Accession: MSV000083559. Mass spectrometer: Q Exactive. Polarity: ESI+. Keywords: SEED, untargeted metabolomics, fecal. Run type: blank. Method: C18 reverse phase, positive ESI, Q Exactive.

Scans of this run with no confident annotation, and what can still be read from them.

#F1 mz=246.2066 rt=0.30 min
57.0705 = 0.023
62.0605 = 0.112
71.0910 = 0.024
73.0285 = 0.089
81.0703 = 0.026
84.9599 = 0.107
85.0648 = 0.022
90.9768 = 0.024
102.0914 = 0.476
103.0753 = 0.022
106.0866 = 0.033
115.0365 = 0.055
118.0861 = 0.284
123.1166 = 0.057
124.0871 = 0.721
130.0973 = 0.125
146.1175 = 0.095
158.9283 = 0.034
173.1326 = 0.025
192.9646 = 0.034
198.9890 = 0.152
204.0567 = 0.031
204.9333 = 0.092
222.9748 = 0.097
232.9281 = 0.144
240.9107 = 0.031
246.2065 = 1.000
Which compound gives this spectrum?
Ion formula probably C13H28NO3+. A better scan would help confirm this.

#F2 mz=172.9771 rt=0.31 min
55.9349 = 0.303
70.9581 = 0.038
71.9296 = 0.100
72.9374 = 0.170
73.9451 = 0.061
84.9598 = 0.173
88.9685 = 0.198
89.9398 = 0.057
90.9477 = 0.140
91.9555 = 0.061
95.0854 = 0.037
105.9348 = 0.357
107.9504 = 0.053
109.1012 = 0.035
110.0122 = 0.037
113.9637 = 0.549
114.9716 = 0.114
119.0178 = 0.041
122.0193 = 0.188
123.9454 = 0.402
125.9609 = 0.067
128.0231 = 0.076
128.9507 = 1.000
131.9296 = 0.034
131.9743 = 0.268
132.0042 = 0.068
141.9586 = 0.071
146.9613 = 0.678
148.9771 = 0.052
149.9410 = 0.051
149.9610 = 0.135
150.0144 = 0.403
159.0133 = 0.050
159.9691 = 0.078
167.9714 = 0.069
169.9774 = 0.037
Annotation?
Reads as inorganic or metal-containing ion. Confidence 0.80.

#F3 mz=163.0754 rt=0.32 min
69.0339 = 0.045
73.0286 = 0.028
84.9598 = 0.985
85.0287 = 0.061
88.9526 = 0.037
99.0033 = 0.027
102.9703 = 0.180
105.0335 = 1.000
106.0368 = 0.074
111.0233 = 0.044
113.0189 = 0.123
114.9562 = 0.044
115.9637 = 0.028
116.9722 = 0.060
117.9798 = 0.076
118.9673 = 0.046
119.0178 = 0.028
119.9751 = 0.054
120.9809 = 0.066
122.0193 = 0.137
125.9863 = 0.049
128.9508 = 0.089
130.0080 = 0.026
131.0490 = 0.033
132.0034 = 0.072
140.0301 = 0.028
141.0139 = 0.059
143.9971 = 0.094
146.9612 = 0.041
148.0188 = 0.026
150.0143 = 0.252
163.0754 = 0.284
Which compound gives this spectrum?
The ion is C10H11O2+. May be an in-source fragment. Some main peaks are unassigned, so the spectrum may be mixed.

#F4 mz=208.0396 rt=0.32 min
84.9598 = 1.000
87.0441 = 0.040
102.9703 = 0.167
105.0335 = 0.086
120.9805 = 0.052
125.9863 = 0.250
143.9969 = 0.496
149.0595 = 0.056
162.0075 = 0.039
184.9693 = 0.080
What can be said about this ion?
Reads as inorganic or metal-containing ion. Confidence 0.80.

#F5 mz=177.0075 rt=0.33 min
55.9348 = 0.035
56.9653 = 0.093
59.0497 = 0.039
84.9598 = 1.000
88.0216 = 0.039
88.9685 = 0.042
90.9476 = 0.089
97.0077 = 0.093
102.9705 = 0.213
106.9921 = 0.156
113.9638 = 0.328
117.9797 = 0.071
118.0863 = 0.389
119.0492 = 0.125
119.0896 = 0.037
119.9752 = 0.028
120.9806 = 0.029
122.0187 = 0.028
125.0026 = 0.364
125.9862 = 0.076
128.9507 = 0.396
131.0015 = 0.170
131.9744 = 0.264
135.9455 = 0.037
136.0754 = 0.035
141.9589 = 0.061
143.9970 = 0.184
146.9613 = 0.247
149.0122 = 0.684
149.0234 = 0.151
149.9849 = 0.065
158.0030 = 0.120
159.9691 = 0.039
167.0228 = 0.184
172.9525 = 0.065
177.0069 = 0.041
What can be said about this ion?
Reads as metal adduct ion. Confidence 0.62.

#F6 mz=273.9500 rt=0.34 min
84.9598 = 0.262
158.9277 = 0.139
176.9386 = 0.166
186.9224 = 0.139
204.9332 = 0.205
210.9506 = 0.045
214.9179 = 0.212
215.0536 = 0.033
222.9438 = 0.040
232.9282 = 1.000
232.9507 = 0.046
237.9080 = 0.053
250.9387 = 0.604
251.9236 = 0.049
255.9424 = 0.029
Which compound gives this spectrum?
Reads as inorganic or metal-containing ion. Confidence 0.80.

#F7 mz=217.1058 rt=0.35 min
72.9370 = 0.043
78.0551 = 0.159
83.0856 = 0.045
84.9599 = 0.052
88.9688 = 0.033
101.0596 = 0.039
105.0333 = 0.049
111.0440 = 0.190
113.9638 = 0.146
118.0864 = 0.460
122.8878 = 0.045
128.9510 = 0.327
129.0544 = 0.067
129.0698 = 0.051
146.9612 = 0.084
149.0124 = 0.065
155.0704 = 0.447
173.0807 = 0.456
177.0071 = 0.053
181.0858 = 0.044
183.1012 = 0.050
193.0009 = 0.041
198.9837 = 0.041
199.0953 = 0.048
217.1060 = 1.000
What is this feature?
Ion formula probably C9H14N4NaO+.

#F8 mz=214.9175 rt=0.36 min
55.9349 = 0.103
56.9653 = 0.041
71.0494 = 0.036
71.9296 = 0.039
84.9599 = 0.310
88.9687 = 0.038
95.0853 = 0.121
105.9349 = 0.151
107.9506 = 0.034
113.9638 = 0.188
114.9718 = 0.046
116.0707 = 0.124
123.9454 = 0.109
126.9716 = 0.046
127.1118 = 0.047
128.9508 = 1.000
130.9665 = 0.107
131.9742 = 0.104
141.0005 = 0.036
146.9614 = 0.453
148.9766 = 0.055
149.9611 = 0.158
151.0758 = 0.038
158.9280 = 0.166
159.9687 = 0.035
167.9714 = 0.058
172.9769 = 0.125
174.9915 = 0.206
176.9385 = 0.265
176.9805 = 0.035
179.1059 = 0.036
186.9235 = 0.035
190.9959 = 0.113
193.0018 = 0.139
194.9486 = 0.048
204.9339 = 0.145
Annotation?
Reads as inorganic or metal-containing ion. Confidence 0.80.

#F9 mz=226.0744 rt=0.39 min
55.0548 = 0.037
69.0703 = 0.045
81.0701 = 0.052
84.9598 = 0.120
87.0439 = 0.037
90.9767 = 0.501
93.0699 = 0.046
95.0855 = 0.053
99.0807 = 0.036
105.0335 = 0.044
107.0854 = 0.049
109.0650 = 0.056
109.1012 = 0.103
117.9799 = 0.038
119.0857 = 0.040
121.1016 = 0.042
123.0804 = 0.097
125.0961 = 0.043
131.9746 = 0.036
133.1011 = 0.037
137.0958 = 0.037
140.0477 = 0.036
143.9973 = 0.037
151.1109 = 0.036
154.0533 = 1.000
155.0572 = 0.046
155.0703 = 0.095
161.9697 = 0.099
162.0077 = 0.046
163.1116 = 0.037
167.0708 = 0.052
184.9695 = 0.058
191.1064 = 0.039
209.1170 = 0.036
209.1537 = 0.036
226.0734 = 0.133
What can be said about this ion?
Ion formula probably C7H16NO5S+. Another ion of the same compound would help confirm this. Confidence 0.69.
Peaks:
226.0734 precursor
154.0533 C4H12NO3S+
109.0650 C7H9O+
105.0335 C7H5O+
95.0855 C7H11+
93.0699 C7H9+
81.0701 C6H9+
69.0703 C5H9+

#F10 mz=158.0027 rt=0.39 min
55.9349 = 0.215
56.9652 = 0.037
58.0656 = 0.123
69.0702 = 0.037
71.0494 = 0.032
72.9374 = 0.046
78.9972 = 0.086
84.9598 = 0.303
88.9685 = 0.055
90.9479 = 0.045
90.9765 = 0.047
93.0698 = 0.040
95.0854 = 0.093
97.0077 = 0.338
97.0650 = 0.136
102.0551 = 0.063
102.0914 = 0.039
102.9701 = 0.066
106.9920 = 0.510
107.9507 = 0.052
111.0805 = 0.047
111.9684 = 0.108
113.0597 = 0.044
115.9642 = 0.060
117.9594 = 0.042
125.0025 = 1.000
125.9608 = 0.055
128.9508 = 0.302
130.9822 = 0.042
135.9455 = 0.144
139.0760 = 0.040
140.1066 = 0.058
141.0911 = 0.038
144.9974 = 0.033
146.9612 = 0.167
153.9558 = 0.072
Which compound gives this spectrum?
Not annotated.

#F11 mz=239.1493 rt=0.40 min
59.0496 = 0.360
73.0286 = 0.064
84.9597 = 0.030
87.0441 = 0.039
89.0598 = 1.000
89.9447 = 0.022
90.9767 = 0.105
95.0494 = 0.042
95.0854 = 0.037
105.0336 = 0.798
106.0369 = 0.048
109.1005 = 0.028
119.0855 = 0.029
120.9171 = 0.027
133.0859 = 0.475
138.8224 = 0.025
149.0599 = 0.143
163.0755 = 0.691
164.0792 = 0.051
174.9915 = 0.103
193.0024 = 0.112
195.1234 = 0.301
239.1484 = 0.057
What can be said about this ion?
[M+H]+ of C10H22O6; a weak lead is pentaethylene glycol, OCCOCCOCCOCCOCCO or something close to it. Likely class: Organooxygen compounds. Confidence 0.63.
Chance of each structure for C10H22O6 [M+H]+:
27% pentaethylene glycol, OCCOCCOCCOCCOCCO
73% none of these
Peaks:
239.1484 precursor
195.1234 C8H19O5+
133.0859 C6H13O3+
105.0336 C7H5O+
95.0494 C6H7O+
89.0598 C4H9O2+
73.0286 C3H5O2+
59.0496 C3H7O+

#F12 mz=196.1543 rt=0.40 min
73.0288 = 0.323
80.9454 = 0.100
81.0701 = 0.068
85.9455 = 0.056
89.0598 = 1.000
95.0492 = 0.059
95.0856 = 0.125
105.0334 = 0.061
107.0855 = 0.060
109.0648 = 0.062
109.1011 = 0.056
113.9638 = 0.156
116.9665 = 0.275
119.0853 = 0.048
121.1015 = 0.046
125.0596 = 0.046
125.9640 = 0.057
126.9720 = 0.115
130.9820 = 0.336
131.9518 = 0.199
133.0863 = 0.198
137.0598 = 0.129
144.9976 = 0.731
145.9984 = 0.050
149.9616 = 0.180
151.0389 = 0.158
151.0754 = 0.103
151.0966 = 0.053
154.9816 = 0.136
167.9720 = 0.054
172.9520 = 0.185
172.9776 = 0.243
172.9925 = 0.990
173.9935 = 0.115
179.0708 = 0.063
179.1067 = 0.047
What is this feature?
[M+NH4]+ of C8H18O4; best candidate, uncertain: 2-[2-(2-Ethoxyethoxy)ethoxy]ethanol, CCOCCOCCOCCO. Some main peaks are unassigned, so the spectrum may be mixed.

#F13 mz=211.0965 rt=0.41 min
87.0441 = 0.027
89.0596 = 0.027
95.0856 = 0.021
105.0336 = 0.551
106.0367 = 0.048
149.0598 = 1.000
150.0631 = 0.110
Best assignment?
[M+H]+ of C11H14O4; a weak lead is 2-(2-Hydroxyethoxy)ethyl benzoate, O=C(OCCOCCO)c1ccccc1 or something close to it. Likely class: Benzene and substituted derivatives. Confidence 0.52.
Chance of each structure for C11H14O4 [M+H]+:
44% 2-(2-Hydroxyethoxy)ethyl benzoate, O=C(OCCOCCO)c1ccccc1
56% none of these
Peaks:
149.0598 C9H9O2+
105.0336 C7H5O+

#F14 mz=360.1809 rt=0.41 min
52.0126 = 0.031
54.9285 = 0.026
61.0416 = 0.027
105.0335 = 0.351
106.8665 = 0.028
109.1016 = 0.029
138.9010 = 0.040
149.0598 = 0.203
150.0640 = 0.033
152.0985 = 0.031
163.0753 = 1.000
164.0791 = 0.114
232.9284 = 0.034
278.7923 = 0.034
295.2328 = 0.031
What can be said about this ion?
[M+NH4]+ of C20H22O5; best candidate, uncertain: Di(propylene glycol) dibenzoate, CC(COCC(C)OC(=O)c1ccccc1)OC(=O)c1ccccc1. Likely class: Benzene and substituted derivatives. Confidence 0.61.
Chance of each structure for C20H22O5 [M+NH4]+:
61% Di(propylene glycol) dibenzoate, CC(COCC(C)OC(=O)c1ccccc1)OC(=O)c1ccccc1
14% 2-(2-benzoyloxypropoxy)propyl benzoate, CC(COC(=O)c1ccccc1)OCC(C)OC(=O)c1ccccc1
6% 2-(1-benzoyloxypropan-2-yloxy)propyl benzoate, CC(COC(=O)c1ccccc1)OC(C)COC(=O)c1ccccc1
4% 3-(3-benzoyloxypropoxy)propyl benzoate, O=C(OCCCOCCCOC(=O)c1ccccc1)c1ccccc1
15% none of these
Peaks:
163.0753 C10H11O2+
149.0598 C9H9O2+
105.0335 C7H5O+

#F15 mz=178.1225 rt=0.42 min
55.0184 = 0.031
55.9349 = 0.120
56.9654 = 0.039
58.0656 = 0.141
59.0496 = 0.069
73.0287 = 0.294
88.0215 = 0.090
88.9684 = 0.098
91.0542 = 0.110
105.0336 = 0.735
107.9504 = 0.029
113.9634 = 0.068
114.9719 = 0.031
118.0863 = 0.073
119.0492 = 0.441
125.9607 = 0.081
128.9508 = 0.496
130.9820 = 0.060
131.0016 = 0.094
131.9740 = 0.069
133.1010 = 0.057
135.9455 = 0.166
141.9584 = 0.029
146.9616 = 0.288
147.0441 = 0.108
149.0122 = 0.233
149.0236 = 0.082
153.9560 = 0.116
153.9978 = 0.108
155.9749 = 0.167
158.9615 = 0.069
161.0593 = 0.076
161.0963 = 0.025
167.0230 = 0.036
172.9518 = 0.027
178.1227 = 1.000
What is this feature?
[M]+ of C11H16NO; best candidate, uncertain: trimethyl(phenacyl)azanium, C[N+](C)(C)CC(=O)c1ccccc1.

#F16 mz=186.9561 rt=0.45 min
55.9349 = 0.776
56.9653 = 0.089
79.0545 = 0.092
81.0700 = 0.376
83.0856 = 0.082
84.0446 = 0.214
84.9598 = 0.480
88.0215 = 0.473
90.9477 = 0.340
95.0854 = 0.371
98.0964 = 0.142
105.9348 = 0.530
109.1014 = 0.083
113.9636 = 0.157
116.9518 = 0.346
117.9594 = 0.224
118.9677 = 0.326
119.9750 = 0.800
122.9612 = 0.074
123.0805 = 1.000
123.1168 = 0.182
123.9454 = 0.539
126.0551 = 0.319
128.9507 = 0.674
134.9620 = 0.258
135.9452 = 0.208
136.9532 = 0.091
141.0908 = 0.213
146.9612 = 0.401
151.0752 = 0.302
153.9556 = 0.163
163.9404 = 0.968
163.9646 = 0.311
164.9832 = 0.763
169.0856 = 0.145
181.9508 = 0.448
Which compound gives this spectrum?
Reads as inorganic or metal-containing ion. Confidence 0.80.
